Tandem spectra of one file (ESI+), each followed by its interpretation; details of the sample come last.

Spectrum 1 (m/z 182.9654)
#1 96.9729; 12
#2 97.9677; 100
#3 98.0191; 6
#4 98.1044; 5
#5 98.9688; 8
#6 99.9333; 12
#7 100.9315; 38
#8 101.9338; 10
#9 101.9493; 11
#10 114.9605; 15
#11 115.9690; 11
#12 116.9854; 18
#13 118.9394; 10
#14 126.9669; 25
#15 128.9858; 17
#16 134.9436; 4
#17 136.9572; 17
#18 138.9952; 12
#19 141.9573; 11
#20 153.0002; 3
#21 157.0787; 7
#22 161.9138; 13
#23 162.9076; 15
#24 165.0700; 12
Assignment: Likely inorganic or metal-containing ion. Confidence 0.65. Retention 0.6 min.

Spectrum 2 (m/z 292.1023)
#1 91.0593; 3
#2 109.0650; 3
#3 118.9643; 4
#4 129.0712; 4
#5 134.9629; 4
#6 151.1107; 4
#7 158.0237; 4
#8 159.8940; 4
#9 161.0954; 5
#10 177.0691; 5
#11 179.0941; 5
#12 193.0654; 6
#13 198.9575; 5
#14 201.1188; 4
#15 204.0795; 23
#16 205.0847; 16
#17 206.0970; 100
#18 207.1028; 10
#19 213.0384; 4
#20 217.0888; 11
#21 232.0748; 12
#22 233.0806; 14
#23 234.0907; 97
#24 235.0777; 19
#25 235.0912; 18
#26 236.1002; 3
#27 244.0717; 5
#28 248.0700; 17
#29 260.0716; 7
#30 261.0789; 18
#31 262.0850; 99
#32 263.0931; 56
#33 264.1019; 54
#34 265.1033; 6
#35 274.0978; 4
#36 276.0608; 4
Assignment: Likely calcium adduct ion: CaC15H19NONa+. Confidence 0.55. Retention 18.8 min.

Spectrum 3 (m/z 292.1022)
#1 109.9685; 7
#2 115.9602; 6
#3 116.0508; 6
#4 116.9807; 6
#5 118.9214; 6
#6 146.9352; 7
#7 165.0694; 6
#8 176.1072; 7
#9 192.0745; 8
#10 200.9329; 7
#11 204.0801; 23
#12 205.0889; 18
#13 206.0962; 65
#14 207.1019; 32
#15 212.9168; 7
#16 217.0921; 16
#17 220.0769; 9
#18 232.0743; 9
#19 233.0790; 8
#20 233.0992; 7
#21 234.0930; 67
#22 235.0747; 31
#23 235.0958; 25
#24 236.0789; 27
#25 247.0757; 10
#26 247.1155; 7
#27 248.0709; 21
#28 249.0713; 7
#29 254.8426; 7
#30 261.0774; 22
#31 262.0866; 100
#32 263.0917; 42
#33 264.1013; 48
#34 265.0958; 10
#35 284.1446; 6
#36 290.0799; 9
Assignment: Likely calcium adduct ion: CaC15H19NONa+. Confidence 0.55. Retention 18.8 min.

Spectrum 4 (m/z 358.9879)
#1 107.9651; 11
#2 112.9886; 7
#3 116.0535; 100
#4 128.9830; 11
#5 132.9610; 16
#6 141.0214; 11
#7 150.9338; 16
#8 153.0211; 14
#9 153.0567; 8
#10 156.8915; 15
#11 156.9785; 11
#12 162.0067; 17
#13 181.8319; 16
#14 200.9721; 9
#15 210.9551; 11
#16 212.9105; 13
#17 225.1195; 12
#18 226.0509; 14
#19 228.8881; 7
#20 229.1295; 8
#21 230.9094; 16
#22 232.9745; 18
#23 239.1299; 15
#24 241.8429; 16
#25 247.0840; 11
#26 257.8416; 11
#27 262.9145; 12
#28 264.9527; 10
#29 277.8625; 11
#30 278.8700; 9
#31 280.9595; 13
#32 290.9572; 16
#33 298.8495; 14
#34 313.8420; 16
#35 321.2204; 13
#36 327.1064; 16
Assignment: Likely inorganic or metal-containing ion. Confidence 0.65. Retention 21.2 min.

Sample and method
Organism or sample type: Tinospora crispa
MS platform: maXis
Sample metadata: material: stem extract; method: maXis QTOF, LC-MS/MS
Data set: Tinospora crispa stem
